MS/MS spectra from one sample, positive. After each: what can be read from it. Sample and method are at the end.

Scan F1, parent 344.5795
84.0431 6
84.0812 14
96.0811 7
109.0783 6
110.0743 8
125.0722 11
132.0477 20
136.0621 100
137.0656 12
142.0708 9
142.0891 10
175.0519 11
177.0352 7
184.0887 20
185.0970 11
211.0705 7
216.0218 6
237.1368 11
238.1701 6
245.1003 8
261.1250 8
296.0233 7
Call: Small ions: 125.0722 C6H9N2O+, 96.0811 C6H10N+, 84.0812 C5H10N+. Retention time: 2.4 min.

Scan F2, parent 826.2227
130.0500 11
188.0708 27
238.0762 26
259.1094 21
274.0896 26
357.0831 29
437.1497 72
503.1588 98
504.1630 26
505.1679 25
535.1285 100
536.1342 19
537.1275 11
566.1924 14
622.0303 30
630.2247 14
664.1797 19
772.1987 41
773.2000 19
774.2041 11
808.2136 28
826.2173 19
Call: Losses from the precursor: 3 H2O to 772.1987, C6H10O5 to 664.1797. Small ions: 130.0500 C5H8NO3+. Retention time: 2.5 min.

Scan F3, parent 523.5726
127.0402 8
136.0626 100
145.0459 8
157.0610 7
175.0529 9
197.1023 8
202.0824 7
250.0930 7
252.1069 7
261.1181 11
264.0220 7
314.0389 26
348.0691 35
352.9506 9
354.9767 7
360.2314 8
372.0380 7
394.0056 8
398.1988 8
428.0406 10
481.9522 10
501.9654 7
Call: Small ions: 157.0610 C6H9N2O3+, 127.0402 C6H7O3+. Retention time: 2.6 min.

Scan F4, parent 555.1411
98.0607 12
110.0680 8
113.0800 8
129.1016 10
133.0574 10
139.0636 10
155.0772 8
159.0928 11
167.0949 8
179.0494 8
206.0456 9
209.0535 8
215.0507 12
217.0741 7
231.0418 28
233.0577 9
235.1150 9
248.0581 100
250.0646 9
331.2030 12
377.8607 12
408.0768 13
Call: Losses from the precursor: C12H20O10 to 231.0418. Small ions: 98.0607 C5H8NO+. Retention time: 2.6 min.

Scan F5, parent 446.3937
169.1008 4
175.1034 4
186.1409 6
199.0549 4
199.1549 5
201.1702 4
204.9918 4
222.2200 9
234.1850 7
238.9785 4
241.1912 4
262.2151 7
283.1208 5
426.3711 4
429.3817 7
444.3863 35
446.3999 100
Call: Best ion formula, uncertain: C29H52NO2+. This scan alone may not settle the call. Retention time: 5.0 min.

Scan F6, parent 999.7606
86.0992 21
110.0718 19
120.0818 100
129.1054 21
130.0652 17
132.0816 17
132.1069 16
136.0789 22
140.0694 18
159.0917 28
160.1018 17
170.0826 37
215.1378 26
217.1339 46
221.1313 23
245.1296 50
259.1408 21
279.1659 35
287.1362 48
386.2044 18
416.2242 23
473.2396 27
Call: Small ions: 159.0917 C10H11N2+, 132.0816 C9H10N+, 130.0652 C9H8N+, 120.0818 C8H10N+. Often a marker: 159.0917 (tryptophan immonium), 130.0652 (indole methylene), 120.0818 (phenylalanine immonium); isomers are possible. Retention time: 5.1 min.

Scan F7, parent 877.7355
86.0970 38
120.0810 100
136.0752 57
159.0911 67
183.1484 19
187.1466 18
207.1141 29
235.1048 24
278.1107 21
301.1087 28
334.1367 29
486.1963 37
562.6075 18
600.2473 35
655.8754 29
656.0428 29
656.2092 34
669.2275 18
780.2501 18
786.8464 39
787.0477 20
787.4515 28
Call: Small ions: 120.0810 C8H10N+, 86.0970 C5H12N+. Often a marker: 120.0810 (phenylalanine immonium), 86.0970 (leucine or isoleucine immonium); isomers are possible. Retention time: 5.1 min.

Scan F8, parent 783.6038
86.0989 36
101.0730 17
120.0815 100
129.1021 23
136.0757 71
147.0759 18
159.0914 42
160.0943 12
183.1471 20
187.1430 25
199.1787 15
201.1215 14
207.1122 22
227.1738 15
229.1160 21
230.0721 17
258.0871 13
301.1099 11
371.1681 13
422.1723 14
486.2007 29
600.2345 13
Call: Small ions: 159.0914 C10H11N2+, 147.0759 C5H11N2O3+, 120.0815 C8H10N+. Often a marker: 159.0914 (tryptophan immonium), 120.0815 (phenylalanine immonium); isomers are possible. Retention time: 5.1 min.

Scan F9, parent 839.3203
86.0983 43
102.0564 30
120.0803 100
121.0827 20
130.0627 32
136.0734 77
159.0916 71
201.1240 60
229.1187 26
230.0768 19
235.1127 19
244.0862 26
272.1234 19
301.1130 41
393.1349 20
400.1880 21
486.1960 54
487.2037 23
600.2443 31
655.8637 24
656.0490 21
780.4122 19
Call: Small ions: 159.0916 C10H11N2+, 120.0803 C8H10N+. Often a marker: 159.0916 (tryptophan immonium), 120.0803 (phenylalanine immonium); isomers are possible. Retention time: 5.1 min.

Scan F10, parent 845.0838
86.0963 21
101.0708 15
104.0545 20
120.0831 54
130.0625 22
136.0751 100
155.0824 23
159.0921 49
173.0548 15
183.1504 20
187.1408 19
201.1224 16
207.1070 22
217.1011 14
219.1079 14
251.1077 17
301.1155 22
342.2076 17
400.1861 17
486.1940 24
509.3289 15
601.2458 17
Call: Small ions: 159.0921 C10H11N2+, 101.0708 C4H9N2O+, 86.0963 C5H12N+. Often a marker: 159.0921 (tryptophan immonium), 86.0963 (leucine or isoleucine immonium); isomers are possible. Retention time: 5.2 min.

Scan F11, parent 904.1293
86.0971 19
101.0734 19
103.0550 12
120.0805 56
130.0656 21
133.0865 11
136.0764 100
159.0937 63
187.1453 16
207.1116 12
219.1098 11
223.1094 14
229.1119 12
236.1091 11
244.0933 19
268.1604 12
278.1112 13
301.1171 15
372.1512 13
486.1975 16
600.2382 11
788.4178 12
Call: Small ions: 136.0764 C8H10NO+, 133.0865 C6H13O3+, 130.0656 C9H8N+, 120.0805 C8H10N+, 103.0550 C8H7+, 86.0971 C5H12N+. Often a marker: 136.0764 (tyrosine immonium), 130.0656 (indole methylene), 120.0805 (phenylalanine immonium); isomers are possible. Retention time: 5.2 min.

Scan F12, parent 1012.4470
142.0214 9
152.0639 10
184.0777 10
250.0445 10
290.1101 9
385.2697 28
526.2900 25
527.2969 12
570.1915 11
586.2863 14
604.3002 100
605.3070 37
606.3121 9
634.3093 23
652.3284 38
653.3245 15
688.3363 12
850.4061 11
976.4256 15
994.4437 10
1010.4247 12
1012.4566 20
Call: Losses from the precursor: H2O to 994.4437, C6H10O5 to 850.4061. Retention time: 6.0 min.

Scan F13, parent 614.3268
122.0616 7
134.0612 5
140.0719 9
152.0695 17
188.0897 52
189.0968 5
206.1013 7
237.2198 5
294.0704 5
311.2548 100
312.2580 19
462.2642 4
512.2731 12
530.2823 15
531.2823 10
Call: Ion formula C27H53NO12P+; adduct and structure open. This scan alone may not settle the call. Much of the strong signal is not assigned to this ion. Retention time: 6.0 min.

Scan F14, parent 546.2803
88.0390 10 C3H6NO2+
98.9801 7
104.1094 10
119.0850 6 C9H11+
124.9986 12
133.0991 8
155.0110 6 C3H8O5P+
173.0177 8
184.0726 100
185.0765 9
195.0077 8
208.0002 10 C5H7NO6P+
212.1026 6
239.1883 7
285.2797 6 C18H37O2+
296.9095 8
339.2834 10
414.9530 8
459.2271 9
460.2640 6
485.2729 12
528.3068 6
Call: Best ion formula, uncertain: C26H45NO9P+. (p = 0.54). Retention time: 7.0 min.

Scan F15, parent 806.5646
104.1066 15 C5H14NO+
135.0034 6
146.9836 18 C4H4O4P+
148.9770 5
176.0652 6
184.0732 100
185.0775 5
237.1125 7 C13H17O4+
295.1561 7 C16H23O5+
322.1964 5
359.0243 6
385.2760 5 C25H37O3+
407.2087 6
465.2333 7
487.2654 5
516.8032 5
546.3502 15 C32H51O5P+•
547.3535 8 C32H52O5P+
578.9432 5
Call: Ion formula C46H81NO8P+; adduct and structure open. Class: Glycerophospholipids. This scan alone may not settle the call. (p = 0.96). Retention time: 7.3 min.

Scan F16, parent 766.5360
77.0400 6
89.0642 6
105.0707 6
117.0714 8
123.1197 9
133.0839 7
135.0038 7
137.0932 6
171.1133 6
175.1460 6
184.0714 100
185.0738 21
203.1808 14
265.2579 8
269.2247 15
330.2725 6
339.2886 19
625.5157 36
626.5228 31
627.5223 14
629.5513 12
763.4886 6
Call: Ion formula C43H77NO8P+; adduct and structure open. Retention time: 8.1 min.

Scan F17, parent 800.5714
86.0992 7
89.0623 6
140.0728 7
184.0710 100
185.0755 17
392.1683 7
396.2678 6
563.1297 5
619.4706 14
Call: Ion formula C44H83NO9P+; adduct and structure open. This scan alone may not settle the call. Retention time: 8.1 min.

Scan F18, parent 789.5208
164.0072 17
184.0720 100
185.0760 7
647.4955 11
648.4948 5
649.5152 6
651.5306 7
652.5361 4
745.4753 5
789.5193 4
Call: Best ion formula, uncertain: C45H75NO8P+. What was isolated is the M+1 isotope of that ion. Retention time: 13.2 min.

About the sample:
Species: Mus musculus
MS platform: maXis 4G
Sample metadata: treatment: vehicle; material: liver; extract: methanol-water (7:3)
Dataset: Bile acids gavage experiment
Keywords: bile acids, mice
